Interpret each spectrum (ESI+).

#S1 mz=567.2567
    131.048; 100 = C9H7O+
    147.048; 7
    161.056; 40 = C8H10NaO2+
    163.074; 35 = C8H12NaO2+
    179.076; 32
    185.058; 18 = C10H10NaO2+
    217.192; 8
    245.224; 9
    263.241; 4
    270.244; 12
    291.101; 16 = C19H15O3+
    465.186; 36 = C25H30NaO7+
    465.203; 12
    549.315; 13
Annotation?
[M+Na]+ of C30H40O9; best candidate, uncertain: COc1cc(C(O)C(COC(=O)CC(C)C)Oc2ccc(C=CCOC(=O)CC(C)C)cc2OC)ccc1O. Class: Phenols. Confidence 0.61. It comes off at 401 s.
Ranked candidates for C30H40O9 [M+Na]+: COc1cc(C(O)C(COC(=O)CC(C)C)Oc2ccc(C=CCOC(=O)CC(C)C)cc2OC)ccc1O 61%; not listed 39%

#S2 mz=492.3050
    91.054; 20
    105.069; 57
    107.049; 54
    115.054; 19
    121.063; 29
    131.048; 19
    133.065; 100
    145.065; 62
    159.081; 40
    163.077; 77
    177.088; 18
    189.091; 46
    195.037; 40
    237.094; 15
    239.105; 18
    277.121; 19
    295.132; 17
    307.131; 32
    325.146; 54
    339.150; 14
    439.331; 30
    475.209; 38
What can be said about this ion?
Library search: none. No formula scored well. By mass alone: 115.054 C9H7+, 91.054 C7H7+. It comes off at 402 s.

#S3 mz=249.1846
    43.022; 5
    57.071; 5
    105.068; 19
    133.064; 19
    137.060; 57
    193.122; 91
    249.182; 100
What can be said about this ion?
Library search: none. Candidate ion formulas, none certain: C16H25O2+, score 0.79. If C16H25O2+: fragment formulas: 193.122 C12H17O2+, 137.060 C8H9O2+, 133.064 C9H9O+, 57.071 C4H9+. Neutral losses: C4H8 to 193.122. It comes off at 402 s.

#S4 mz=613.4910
    163.075; 11 = C10H11O2+
    224.139; 5
    245.231; 6
    280.263; 11 = C18H34NO+
    316.224; 62 = C18H31NNaO2+
    318.240; 100
    318.302; 17 = C18H40NO3+
    320.248; 16
Identity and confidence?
Best ion formula, uncertain: C36H66N2NaO4+. Confidence 0.85. It comes off at 402 s.

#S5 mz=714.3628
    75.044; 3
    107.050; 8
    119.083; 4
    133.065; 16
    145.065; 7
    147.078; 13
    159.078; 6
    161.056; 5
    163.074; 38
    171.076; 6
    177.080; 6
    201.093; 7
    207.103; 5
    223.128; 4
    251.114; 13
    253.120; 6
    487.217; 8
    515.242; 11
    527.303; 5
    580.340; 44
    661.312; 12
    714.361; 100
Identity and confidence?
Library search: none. No formula scored well. By mass alone: 171.076 C7H11N2O3+, 75.044 C3H7O2+. It comes off at 402 s.

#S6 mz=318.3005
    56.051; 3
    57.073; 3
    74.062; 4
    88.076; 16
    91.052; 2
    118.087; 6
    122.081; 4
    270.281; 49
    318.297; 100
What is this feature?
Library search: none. Candidate ion formulas, none certain: C18H40NO3+, score 0.68. If C18H40NO3+: main product ions: 270.281 C17H36NO+, 122.081 C4H12NO3+, 88.076 C4H10NO+. It comes off at 403 s.

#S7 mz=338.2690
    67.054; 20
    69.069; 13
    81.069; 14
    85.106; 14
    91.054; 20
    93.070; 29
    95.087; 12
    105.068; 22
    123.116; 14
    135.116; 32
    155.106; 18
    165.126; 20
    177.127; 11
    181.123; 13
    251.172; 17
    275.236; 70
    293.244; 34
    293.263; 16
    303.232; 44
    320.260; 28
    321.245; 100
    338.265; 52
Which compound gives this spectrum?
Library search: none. No formula scored well. Neutral losses: H2O to 320.260, H2O + NH3 to 303.232. By mass alone: 135.116 C10H15+, 123.116 C9H15+, 93.070 C7H9+, 91.054 C7H7+, 81.069 C6H9+, 69.069 C5H9+, 67.054 C5H7+. It comes off at 403 s.

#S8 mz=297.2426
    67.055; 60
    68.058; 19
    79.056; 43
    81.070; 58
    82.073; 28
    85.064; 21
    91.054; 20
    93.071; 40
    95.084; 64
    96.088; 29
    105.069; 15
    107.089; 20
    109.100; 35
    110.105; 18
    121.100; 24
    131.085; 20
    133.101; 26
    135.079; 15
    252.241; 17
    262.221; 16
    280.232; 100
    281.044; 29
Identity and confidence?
Ion formula C18H33O3+; adduct and structure open. Much of the strong signal is not assigned to this ion. It comes off at 404 s.

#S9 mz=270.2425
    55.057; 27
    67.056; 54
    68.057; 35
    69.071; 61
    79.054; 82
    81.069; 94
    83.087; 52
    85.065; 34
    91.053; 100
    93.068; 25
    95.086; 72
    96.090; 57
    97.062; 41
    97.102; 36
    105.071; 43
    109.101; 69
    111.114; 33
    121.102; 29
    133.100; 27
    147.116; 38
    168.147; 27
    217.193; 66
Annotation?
Ion formula C16H32NO2+; adduct and structure open. This scan alone may not settle the call. It comes off at 405 s.

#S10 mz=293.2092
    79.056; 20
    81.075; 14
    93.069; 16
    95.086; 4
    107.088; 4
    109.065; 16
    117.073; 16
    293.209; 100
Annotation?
Best ion formula, uncertain: C18H29O3+. This scan alone may not settle the call. It comes off at 405 s.

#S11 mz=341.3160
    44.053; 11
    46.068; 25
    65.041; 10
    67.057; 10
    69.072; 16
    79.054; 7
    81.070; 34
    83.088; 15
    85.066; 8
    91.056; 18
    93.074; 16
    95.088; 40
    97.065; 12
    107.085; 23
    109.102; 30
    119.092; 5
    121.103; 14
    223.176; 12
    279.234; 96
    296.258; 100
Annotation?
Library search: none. No formula scored well. Neutral losses: C2H7N to 296.258. By mass alone: 109.102 C8H13+, 81.070 C6H9+, 79.054 C6H7+. It comes off at 406 s.

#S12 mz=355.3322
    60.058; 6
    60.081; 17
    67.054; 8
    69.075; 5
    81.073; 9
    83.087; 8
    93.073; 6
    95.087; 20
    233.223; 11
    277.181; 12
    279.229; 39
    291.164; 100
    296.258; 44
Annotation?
Best ion formula, uncertain: C21H43N2O2+. Much of the strong signal is not assigned to this ion. It comes off at 407 s.

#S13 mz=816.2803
    91.056; 4
    291.067; 9
    296.259; 2
    308.070; 3
    309.076; 52 = C18H13O5+
    321.075; 5 = C19H13O5+
    381.102; 3
    399.098; 2
    399.121; 17 = C25H19O5+
    546.359; 3
    563.160; 9 = C41H23O3+
    563.189; 5
    681.208; 2
    816.286; 100 = C50H42NO10+ precursor
Annotation?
Best ion formula, uncertain: C50H42NO10+. Confidence 0.65. It comes off at 407 s.
Ranked candidates for C50H38O10 [M+NH4]+: O=C(Cc1ccccc1)Oc1c(OC(=O)Cc2ccccc2)c(-c2ccc(O)cc2)c(OC(=O)Cc2ccccc2)c(OC(=O)Cc2ccccc2)c1-c1ccc(O)cc1 51%; not listed 49%

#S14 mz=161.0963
    51.028; 12
    53.040; 14
    77.039; 90 = C6H5+ (C5H8O lost)
    79.052; 10
    91.054; 54 = C7H7+ (C4H6O lost)
    93.068; 13
    102.044; 13
    103.054; 68 = C8H7+ (C3H6O lost)
    105.070; 100 = C8H9+ (C3H4O lost)
    107.046; 19
    115.053; 41 = C9H7+ (C2H6O lost)
    116.063; 13
    117.069; 43
    121.063; 77
    127.051; 26
    128.061; 45 = C10H8+•
    129.066; 16
    131.049; 63 = C9H7O+ (C2H6 lost)
    132.059; 13
    145.062; 53
    146.071; 75
    161.096; 57 = C11H13O+ precursor
Identity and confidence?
Ion formula C11H13O+; adduct and structure open. This scan alone may not settle the call. Confidence 0.97. It comes off at 407 s.

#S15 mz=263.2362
    55.058; 12
    57.071; 10
    67.056; 98
    79.055; 35 = C6H7+
    81.070; 79 = C6H9+
    83.046; 10
    83.086; 10 = C6H11+
    85.062; 10
    91.059; 40
    93.070; 31 = C7H9+
    95.085; 100 = C7H11+
    107.087; 14
    109.101; 28 = C8H13+
    119.086; 27 = C9H11+
    123.119; 13
    131.001; 12
    133.100; 12 = C10H13+
    135.118; 24 = C10H15+
    147.117; 29 = C11H15+
    161.138; 25
    245.232; 25
    263.238; 28 = C18H31O+ precursor
What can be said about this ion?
C18H31O+; most likely C18H30O as [M+H]+. No structure assigned. Confidence 0.81. It comes off at 407 s.

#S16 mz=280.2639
    55.057; 47
    57.072; 13
    67.056; 61
    69.071; 53
    79.055; 30
    81.071; 100
    83.086; 39 = C6H11+
    91.055; 28 = C7H7+
    93.070; 31 = C7H9+
    95.086; 92 = C7H11+
    97.101; 22 = C7H13+
    105.070; 21 = C8H9+
    107.086; 23 = C8H11+
    109.102; 45 = C8H13+
    119.086; 24 = C9H11+
    121.102; 18 = C9H13+
    123.117; 18 = C9H15+
    133.101; 28 = C10H13+
    147.117; 19 = C11H15+
    245.226; 35 = C18H29+ (H2O + NH3 lost)
    263.236; 36 = C18H31O+ (NH3 lost)
    280.263; 23 = C18H34NO+ precursor
What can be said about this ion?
Ion formula C18H34NO+; adduct and structure open. Class: Fatty Acyls. Confidence 1.00. It comes off at 408 s.

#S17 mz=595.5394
    245.226; 13 = C18H29+
    263.236; 27 = C18H31O+
    280.263; 100 = C18H34NO+
    297.262; 5
Which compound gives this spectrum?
Best ion formula, uncertain: C36H71N2O4+. Confidence 0.65. It comes off at 408 s.

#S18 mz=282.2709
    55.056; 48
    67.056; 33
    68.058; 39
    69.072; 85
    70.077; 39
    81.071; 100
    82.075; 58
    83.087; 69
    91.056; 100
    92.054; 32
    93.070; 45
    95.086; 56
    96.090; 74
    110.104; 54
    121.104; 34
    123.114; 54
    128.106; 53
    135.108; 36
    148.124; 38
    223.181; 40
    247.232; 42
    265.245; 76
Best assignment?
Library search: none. No formula scored well. Neutral losses: NH3 to 265.245. It comes off at 410 s.

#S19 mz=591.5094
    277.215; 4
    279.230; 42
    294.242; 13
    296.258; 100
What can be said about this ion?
The ion at 296.258 would be the monomer if this is a proton-bound dimer. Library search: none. Candidate ion formulas, none certain: C36H67N2O4+, score 0.75. If C36H67N2O4+: fragments: 296.258 C18H34NO2+, 294.242 C18H32NO2+, 279.230 C18H31O2+, 277.215 C18H29O2+. It comes off at 410 s.

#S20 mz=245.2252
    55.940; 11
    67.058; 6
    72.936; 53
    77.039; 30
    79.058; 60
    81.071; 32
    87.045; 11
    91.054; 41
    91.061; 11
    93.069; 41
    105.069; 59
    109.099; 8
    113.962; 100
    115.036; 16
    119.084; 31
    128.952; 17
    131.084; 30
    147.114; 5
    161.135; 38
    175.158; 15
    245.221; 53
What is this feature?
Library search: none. No formula scored well. By mass alone: 91.054 C7H7+, 81.071 C6H9+, 77.039 C6H5+. It comes off at 410 s.

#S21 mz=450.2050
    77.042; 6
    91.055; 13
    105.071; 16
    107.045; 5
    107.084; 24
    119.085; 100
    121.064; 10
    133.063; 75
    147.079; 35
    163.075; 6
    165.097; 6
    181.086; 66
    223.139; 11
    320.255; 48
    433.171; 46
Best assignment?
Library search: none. No formula scored well. By mass alone: 119.085 C9H11+, 91.055 C7H7+. It comes off at 410 s.

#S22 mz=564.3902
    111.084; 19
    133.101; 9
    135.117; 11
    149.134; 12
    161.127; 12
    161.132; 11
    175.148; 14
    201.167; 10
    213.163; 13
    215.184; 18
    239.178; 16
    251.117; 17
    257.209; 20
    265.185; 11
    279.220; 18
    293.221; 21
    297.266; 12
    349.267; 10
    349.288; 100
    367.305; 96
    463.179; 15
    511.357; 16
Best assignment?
Best ion formula, uncertain: C32H54NO7+. It comes off at 413 s.

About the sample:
Source given for the study: unidentified soil organisms
Acquired on: TripleTOF 5600
Run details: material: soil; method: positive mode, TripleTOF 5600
Study: Nitrogen deposition soil samples
